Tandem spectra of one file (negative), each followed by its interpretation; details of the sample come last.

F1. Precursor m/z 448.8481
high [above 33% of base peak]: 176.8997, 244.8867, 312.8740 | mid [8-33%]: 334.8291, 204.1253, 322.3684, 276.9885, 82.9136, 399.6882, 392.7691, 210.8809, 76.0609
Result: Likely inorganic or metal-containing ion. The spectrum may be mixed. tR 0.8 min. CE 35.

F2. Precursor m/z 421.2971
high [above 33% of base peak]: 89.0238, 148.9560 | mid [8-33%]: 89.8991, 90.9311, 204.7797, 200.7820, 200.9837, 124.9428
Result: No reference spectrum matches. Ranked ion formulas (unconfirmed): C22H45O5S- 0.23. The spectrum may be mixed. tR 0.9 min. CE 35.

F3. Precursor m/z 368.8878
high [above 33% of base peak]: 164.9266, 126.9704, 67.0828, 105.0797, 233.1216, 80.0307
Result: Likely inorganic or metal-containing ion. A better scan would help confirm this. The spectrum may be mixed. tR 0.9 min. CE 35.

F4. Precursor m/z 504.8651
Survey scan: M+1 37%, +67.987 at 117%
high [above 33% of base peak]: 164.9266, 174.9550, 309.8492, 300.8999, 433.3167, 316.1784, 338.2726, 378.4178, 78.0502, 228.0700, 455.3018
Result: Likely inorganic or metal-containing ion. A better scan would help confirm this. tR 0.9 min. CE 35.

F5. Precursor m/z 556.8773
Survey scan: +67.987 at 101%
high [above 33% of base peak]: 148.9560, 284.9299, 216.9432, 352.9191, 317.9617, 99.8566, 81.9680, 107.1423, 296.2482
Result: Likely inorganic or metal-containing ion. tR 0.9 min. CE 35.

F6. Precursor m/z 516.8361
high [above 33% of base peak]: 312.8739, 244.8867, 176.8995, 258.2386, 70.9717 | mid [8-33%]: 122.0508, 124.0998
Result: Likely inorganic or metal-containing ion. A better scan would help confirm this. The spectrum may be mixed. tR 1.0 min. CE 35.

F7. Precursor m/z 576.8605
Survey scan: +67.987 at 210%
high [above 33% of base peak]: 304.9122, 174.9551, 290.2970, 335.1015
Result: Likely inorganic or metal-containing ion. A better scan would help confirm this. tR 1.0 min. CE 35.

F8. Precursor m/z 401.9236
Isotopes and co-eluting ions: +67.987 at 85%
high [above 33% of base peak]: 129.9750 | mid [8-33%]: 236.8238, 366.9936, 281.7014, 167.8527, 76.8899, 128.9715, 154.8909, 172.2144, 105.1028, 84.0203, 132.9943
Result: Likely inorganic or metal-containing ion. tR 1.2 min. CE 35.

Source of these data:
Species: Homo sapiens
Mass spectrometer: Obitrap ID-X Tribrid
Sample: time: 834 days post-mortem; method: HILIC, negative ESI, metabolomics; material: tibial bone; clinical group: deceased body donor; decomposition stage: Skeletonised
Data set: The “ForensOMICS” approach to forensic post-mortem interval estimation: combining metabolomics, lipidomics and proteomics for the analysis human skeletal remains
